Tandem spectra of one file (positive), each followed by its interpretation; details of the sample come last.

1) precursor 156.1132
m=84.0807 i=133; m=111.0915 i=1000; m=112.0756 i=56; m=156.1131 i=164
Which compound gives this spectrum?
C7H14N3O+; most likely C7H13N3O as [M+H]+. No structure assigned. Likely class: Carboxylic acids and derivatives. Estimated probability 0.71. tR 12.7 min. Energy setting: 30.
Peak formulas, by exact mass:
  156.1131 = C7H14N3O+ (precursor)
  112.0756 = C6H10NO+ (loss of CH4N2)
  111.0915 = C6H11N2+ (loss of CH3NO)
  84.0807 = C5H10N+ (loss of C2H4N2O)

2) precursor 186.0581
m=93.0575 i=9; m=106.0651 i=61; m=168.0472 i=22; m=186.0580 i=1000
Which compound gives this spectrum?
Best ion formula, uncertain: C8H12NO2S+. The call may need more than this one scan. Estimated probability 0.83. tR 12.7 min. Energy setting: 30.
Peak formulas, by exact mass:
  186.0580 = C8H12NO2S+ (precursor)
  168.0472 = C8H10NOS+ (loss of H2O)
  106.0651 = C7H8N+ (loss of CH4O2S)
  93.0575 = C6H7N+•

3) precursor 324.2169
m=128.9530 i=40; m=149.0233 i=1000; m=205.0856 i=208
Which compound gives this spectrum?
Likely Dipentyl phthalate, CCCCCOC(=O)c1ccccc1C(=O)OCCCCC or a close isomer (C18H26O4, [M+NH4]+). Estimated probability 0.82. tR 12.7 min. Energy setting: 30.
Peak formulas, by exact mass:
  149.0233 = C8H5O3+

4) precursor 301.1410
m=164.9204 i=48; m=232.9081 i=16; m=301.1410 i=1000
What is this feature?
Composition C16H22NaO4+; not identified further. Another ion of the same compound would help confirm this. tR 12.7 min. Energy setting: 30.

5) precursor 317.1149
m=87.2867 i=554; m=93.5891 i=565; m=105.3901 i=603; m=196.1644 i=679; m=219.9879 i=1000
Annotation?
Composition C16H22KO4+; not identified further. Another ion of the same compound would help confirm this. Some main peaks are unassigned, so the spectrum may be mixed. tR 12.7 min. Energy setting: 30.

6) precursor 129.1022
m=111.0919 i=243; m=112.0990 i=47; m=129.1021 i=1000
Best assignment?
C6H13N2O+; most likely C6H12N2O as [M+H]+. No structure assigned. Estimated probability 0.88. tR 12.8 min. Energy setting: 30.
Peak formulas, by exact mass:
  129.1021 = C6H13N2O+ (precursor)
  111.0919 = C6H11N2+ (loss of H2O)

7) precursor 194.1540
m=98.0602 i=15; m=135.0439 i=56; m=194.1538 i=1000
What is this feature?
Composition C12H20NO+; not identified further. A better scan would help confirm this. tR 12.8 min. Energy setting: 30.

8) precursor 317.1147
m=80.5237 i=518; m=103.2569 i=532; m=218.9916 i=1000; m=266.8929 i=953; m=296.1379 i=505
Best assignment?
Composition C16H22KO4+; not identified further. Another ion of the same compound would help confirm this. Some main peaks are unassigned, so the spectrum may be mixed. tR 12.8 min. Energy setting: 30.

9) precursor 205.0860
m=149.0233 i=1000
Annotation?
Composition C12H13O3+; not identified further. Estimated probability 0.98. tR 12.8 min. Energy setting: 30.
Peak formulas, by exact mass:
  149.0233 = C8H5O3+ (loss of C4H8)

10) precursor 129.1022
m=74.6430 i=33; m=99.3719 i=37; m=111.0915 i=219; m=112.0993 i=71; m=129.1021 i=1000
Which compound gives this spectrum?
C6H13N2O+; most likely C6H12N2O as [M+H]+. No structure assigned. Estimated probability 0.88. tR 12.8 min. Energy setting: 30.
Peak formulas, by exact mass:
  129.1021 = C6H13N2O+ (precursor)
  111.0915 = C6H11N2+ (loss of H2O)

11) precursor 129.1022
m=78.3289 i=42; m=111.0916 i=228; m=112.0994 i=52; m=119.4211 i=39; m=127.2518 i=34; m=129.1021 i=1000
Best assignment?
C6H13N2O+; most likely C6H12N2O as [M+H]+. No structure assigned. Estimated probability 0.88. tR 12.9 min. Energy setting: 30.
Peak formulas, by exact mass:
  129.1021 = C6H13N2O+ (precursor)
  111.0916 = C6H11N2+ (loss of H2O)

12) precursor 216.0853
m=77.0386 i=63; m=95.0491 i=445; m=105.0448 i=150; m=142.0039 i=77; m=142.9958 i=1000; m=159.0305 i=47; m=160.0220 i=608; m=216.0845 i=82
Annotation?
Neutral losses: C4H8 to 160.0220. By mass alone: 105.0448 C6H5N2+, 95.0491 C6H7O+, 77.0386 C6H5+. tR 12.9 min. Energy setting: 30.

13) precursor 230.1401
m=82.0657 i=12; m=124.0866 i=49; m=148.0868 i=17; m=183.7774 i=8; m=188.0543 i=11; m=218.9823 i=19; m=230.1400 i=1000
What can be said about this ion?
Composition C12H16N5+; not identified further. Likely class: Diazines. A better scan would help confirm this. Estimated probability 0.92. tR 12.9 min. Energy setting: 30.
Peak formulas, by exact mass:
  230.1400 = C12H16N5+ (precursor)
  148.0868 = C8H10N3+ (loss of C4H6N2)
  124.0866 = C6H10N3+
  82.0657 = C5H8N+

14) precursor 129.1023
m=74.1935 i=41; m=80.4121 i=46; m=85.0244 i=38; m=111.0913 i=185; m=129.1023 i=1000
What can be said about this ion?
C6H13N2O+; most likely C6H12N2O as [M+H]+. No structure assigned. A better scan would help confirm this. Estimated probability 0.82. tR 12.9 min. Energy setting: 30.
Peak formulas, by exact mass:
  129.1023 = C6H13N2O+ (precursor)
  111.0913 = C6H11N2+ (loss of H2O)
Candidates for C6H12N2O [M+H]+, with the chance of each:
  N-(3,4,5,6-tetrahydro-2H-azepin-7-yl)hydroxylamine, ONC1=NCCCCC1, p=0.08
  1-oxido-4-aza-1-azoniabicyclo[2.2.2]octane, [O-][N+]12CCN(CC1)CC2, p=0.05
  none of these, p=0.87

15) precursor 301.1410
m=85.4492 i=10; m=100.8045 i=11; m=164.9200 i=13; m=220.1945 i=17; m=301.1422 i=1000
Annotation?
Composition C16H22NaO4+; not identified further. Another ion of the same compound would help confirm this. tR 13.0 min. Energy setting: 30.

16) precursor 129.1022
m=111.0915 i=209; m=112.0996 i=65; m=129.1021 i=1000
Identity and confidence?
C6H13N2O+; most likely C6H12N2O as [M+H]+. No structure assigned. Estimated probability 0.88. tR 13.0 min. Energy setting: 30.
Peak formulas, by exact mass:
  129.1021 = C6H13N2O+ (precursor)
  111.0915 = C6H11N2+ (loss of H2O)

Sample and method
Organism or sample type: Homo sapiens
MS platform: Thermo Q Exactive HF hybrid Orbitrap
Material: iPSC-derived cardiomyocytes
Genotype: HADHA mutant
Method: reversed phase C18, positive mode
Treatment: fatty acid supplementation
Time: 6 days
Mass range: lowmz
Title: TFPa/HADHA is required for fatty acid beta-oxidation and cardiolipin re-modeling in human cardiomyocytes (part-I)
